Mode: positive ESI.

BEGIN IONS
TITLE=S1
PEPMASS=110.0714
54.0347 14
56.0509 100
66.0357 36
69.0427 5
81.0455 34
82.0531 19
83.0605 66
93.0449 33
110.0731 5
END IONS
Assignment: Ion C5H8N3+, likely [M+H]+ of C5H7N3; structure open. Retention time: 7.4 min.
Peak assignments: 93.0449: C5H5N2+ (loss of NH3) | 83.0605: C4H7N2+ (loss of HCN) | 81.0455: C4H5N2+ (loss of CH3N) | 54.0347: C3H4N+ (loss of C2H4N2)

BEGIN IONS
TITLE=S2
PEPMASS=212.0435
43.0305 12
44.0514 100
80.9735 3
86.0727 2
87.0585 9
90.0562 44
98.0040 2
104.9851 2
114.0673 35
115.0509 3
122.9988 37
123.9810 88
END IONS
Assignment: Tentative composition C4H11N3O5P+. Another ion of the same compound would help confirm this. Retention time: 7.6 min.
Peak assignments: 114.0673: C4H8N3O+ (loss of H3PO4)

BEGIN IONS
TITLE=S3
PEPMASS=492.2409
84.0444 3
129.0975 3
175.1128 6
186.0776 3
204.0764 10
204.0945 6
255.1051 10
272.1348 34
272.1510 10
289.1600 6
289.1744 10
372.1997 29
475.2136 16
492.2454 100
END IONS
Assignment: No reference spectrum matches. Formula: undetermined. Neutral losses: NH3 to 475.2136, C8H13NO5 to 289.1600. Low-mass fragments fit 84.0444 C4H6NO+. Retention time: 7.7 min.

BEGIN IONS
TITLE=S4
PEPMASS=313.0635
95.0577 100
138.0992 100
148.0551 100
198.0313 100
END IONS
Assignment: Tentative composition C10H14N2NaO8+. Another ion of the same compound would help confirm this. Some main peaks are unassigned, so the spectrum may be mixed. Retention time: 7.7 min.

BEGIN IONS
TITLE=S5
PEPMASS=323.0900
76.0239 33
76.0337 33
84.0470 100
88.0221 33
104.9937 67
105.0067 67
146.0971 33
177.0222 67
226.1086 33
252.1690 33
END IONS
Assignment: Ion C11H19N2O7S+, likely [M+H]+ of C11H18N2O7S; structure open. Class: Carboxylic acids and derivatives. A better scan would help confirm this. Retention time: 7.7 min.
Peak assignments: 226.1086: C11H16NO4+ (loss of H3NO3S) | 177.0222: C6H9O4S+ (loss of C5H10N2O3) | 146.0971: C10H12N+ (loss of CH7NO7S) | 88.0221: C3H6NS+
Possible structures for C11H18N2O7S [M+H]+ (probability): NC(CCC(=O)NC(CSCCC(=O)O)C(=O)O)C(=O)O (in silico) 0.19 | something else 0.81

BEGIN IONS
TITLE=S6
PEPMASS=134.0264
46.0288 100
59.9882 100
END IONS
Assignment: The ion is C4H8NO2S+. Possibly formed in the source. Retention time: 7.8 min.
Peak assignments: 46.0288: CH4NO+ (loss of C3H4OS)

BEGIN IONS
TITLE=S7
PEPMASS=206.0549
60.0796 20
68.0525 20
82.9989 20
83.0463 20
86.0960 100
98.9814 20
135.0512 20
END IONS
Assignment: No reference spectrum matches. Formula candidates: C5H14NNaO4P+ (score 0.20, explains 76%). Low-mass fragments fit 60.0796 C3H10N+. Retention time: 7.8 min.

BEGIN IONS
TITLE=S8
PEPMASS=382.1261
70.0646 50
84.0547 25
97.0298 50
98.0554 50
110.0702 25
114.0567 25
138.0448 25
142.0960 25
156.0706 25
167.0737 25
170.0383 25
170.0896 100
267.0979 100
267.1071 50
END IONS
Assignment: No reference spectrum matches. Formula: undetermined. Low-mass fragments fit 84.0547 C3H6N3+, 70.0646 C4H8N+. Possible markers: 70.0646 (proline immonium). Retention time: 7.8 min.

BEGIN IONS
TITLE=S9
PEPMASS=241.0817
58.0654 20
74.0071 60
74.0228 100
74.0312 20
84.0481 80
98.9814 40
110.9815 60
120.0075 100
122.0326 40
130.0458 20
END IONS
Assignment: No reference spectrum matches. Formula: undetermined. Low-mass fragments fit 74.0228 C2H4NO2+, 58.0654 C3H8N+. The spectrum may be mixed. Retention time: 7.8 min.

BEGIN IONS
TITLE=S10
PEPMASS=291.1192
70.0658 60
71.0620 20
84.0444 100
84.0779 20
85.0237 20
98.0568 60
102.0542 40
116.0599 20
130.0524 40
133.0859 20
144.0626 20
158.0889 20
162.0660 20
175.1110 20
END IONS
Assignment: Tentative composition C12H15N6O3+. Another ion of the same compound would help confirm this. The spectrum may be mixed. Retention time: 7.8 min.
Peak assignments: 162.0660: C8H8N3O+ (loss of C4H7N3O2) | 102.0542: C4H8NO2+ (loss of C8H7N5O) | 84.0444: C4H6NO+ | 70.0658: C4H8N+

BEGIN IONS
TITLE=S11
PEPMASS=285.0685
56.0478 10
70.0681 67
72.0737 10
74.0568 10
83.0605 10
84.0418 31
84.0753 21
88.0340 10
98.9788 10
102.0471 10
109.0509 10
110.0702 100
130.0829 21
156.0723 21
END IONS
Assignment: The ion is C9H14N2NaO7+. Another ion of the same compound would help confirm this. The spectrum may be mixed. Retention time: 7.9 min.

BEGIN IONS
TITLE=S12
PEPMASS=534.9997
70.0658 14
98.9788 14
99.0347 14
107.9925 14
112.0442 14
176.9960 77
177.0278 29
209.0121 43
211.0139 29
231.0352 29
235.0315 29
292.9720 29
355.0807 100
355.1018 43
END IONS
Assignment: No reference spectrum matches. Formula: undetermined. Low-mass fragments fit 70.0658 C4H8N+. Retention time: 7.9 min.

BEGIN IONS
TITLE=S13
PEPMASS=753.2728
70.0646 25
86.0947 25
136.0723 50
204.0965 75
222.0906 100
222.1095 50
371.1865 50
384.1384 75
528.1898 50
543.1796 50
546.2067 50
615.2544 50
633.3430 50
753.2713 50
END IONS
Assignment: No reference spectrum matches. Formula: undetermined. Low-mass fragments fit 70.0646 C4H8N+. Possible markers: 70.0646 (proline immonium). The spectrum may be mixed. Retention time: 7.9 min.

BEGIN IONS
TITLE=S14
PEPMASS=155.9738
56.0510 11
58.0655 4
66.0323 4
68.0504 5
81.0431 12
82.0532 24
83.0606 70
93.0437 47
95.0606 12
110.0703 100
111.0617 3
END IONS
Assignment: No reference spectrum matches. Formula: undetermined. The spectrum may be mixed. Retention time: 8.0 min.

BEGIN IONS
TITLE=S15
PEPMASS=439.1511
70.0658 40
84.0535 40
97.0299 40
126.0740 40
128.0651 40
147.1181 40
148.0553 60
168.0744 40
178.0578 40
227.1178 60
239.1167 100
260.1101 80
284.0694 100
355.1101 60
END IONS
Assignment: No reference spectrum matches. Formula candidates: C24H24FN2O3S+ (score 0.50, explains 87%). If right, neutral C24H23FN2O3S, [M+H]+. If C24H24FN2O3S+: peaks explained: 148.0553 C9H7FN+, 147.1181 C8H16FO+, 97.0299 C2H6FO3+, 70.0658 C4H8N+. The spectrum may be mixed. Retention time: 8.0 min.

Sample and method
Species: Homo sapiens
Instrument: ABI Sciex 6600 TripleTOF
Strain: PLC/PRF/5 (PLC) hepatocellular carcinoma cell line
Material: Cultured cells
Genotype: circLARP2 knockout
This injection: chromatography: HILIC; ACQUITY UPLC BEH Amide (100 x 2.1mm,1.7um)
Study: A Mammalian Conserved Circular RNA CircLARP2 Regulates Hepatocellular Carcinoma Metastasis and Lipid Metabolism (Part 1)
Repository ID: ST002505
